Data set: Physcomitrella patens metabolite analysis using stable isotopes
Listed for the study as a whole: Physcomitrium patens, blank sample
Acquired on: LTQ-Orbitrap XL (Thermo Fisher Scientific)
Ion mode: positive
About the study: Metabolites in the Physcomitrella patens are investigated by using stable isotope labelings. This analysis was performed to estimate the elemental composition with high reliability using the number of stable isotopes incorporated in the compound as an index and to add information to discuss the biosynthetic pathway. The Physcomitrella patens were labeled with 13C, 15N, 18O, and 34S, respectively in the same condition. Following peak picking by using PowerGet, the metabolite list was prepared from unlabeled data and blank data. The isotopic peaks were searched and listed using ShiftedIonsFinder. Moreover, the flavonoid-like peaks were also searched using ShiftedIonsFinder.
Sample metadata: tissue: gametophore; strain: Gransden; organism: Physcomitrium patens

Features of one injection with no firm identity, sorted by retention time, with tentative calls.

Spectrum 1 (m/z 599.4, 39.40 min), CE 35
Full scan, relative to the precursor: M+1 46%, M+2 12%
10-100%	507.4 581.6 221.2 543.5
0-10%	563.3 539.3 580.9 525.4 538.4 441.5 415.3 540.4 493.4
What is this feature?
Best ion formula, uncertain: C40H55O4+. The call may need more than this one scan.

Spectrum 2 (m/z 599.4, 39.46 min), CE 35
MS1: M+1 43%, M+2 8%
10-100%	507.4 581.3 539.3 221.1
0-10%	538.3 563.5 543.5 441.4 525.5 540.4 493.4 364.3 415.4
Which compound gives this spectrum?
Best ion formula, uncertain: C40H55O4+. The call may need more than this one scan.

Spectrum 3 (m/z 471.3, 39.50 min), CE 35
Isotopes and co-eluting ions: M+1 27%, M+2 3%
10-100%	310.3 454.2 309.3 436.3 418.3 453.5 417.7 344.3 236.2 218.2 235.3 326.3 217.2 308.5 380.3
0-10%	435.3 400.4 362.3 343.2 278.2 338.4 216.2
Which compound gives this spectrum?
Best ion formula, uncertain: C22H47O8S+. The call may need more than this one scan.

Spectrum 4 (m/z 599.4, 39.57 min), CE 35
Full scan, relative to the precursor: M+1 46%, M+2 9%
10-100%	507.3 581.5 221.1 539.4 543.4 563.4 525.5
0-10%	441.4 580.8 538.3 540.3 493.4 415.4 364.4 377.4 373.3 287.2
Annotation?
Best ion formula, uncertain: C40H55O4+. The call may need more than this one scan.

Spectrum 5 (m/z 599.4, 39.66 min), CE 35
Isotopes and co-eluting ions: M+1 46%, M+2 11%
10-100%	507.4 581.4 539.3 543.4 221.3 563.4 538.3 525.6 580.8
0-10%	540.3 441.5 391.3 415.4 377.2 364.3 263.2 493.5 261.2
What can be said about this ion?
Best ion formula, uncertain: C40H55O4+. The call may need more than this one scan.

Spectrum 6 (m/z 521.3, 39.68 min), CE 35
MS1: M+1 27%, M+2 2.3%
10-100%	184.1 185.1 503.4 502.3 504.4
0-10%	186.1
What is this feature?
Best ion formula, uncertain: C26H51NO7P+. What was isolated is the M+1 isotope of that ion.

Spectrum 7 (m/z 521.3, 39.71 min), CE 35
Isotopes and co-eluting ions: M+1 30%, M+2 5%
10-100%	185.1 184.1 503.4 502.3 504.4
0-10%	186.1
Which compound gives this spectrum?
Best ion formula, uncertain: C26H51NO7P+. What was isolated is the M+1 isotope of that ion.

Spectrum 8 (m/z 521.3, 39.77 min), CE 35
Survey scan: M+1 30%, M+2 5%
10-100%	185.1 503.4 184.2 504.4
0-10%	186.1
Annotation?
Best ion formula, uncertain: C26H51NO7P+. What was isolated is the M+1 isotope of that ion.

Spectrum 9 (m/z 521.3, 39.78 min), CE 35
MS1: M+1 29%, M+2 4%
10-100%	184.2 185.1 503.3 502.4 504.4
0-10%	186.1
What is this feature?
Best ion formula, uncertain: C26H51NO7P+. What was isolated is the M+1 isotope of that ion.

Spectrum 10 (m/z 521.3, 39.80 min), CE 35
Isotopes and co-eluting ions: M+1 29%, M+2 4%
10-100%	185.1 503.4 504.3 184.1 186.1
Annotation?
Best ion formula, uncertain: C26H51NO7P+. What was isolated is the M+1 isotope of that ion.

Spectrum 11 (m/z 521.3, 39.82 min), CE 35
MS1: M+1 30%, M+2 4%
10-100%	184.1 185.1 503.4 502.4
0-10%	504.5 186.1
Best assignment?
Best ion formula, uncertain: C26H51NO7P+. What was isolated is the M+1 isotope of that ion.

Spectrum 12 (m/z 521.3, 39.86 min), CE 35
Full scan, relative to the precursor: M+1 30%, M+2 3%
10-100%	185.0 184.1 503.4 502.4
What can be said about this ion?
Best ion formula, uncertain: C26H51NO7P+. What was isolated is the M+1 isotope of that ion.

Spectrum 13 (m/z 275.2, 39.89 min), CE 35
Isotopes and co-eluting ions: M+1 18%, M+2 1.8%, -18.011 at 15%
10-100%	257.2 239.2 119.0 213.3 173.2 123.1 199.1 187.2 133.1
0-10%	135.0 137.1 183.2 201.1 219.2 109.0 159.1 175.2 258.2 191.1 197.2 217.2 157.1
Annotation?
Best ion formula, uncertain: C18H27O2+. The call may need more than this one scan.

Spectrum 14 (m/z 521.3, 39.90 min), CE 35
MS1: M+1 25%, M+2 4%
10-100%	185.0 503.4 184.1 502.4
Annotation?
Best ion formula, uncertain: C26H51NO7P+. What was isolated is the M+1 isotope of that ion.

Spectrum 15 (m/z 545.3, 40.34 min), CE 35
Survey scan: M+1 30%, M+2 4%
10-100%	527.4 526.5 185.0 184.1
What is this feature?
Best ion formula, uncertain: C28H51NO7P+. What was isolated is the M+1 isotope of that ion.

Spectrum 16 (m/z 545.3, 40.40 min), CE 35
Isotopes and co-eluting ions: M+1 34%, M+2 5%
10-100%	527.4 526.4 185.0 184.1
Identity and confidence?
Best ion formula, uncertain: C28H51NO7P+. What was isolated is the M+1 isotope of that ion.

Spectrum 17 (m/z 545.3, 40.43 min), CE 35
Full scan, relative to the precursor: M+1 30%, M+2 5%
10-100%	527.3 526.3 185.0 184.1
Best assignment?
Best ion formula, uncertain: C28H51NO7P+. What was isolated is the M+1 isotope of that ion.

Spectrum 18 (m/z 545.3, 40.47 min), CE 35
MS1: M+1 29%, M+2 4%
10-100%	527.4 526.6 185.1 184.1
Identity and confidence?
Best ion formula, uncertain: C28H51NO7P+. What was isolated is the M+1 isotope of that ion.

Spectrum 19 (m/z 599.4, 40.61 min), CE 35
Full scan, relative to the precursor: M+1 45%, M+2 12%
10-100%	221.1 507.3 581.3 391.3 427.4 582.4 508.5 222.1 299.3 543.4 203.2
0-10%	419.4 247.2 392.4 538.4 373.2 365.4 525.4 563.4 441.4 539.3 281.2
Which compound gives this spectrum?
Best ion formula, uncertain: C40H55O4+. The call may need more than this one scan.

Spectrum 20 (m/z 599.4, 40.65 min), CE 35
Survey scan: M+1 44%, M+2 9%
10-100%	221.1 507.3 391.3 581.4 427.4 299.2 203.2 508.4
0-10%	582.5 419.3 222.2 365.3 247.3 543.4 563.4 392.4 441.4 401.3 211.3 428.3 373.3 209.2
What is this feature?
Best ion formula, uncertain: C40H55O4+. The call may need more than this one scan.

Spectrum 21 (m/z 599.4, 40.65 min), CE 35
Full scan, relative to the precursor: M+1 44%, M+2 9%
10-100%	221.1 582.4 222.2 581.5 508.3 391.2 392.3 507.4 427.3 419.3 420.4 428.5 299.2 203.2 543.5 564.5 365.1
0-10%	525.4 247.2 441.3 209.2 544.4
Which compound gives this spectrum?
Best ion formula, uncertain: C40H55O4+. The call may need more than this one scan.

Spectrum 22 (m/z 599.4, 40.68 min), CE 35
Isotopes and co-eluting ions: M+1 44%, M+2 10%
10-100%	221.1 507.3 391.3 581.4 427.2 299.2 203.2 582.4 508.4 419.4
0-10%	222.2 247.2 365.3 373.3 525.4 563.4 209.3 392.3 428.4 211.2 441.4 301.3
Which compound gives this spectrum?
Best ion formula, uncertain: C40H55O4+. The call may need more than this one scan.
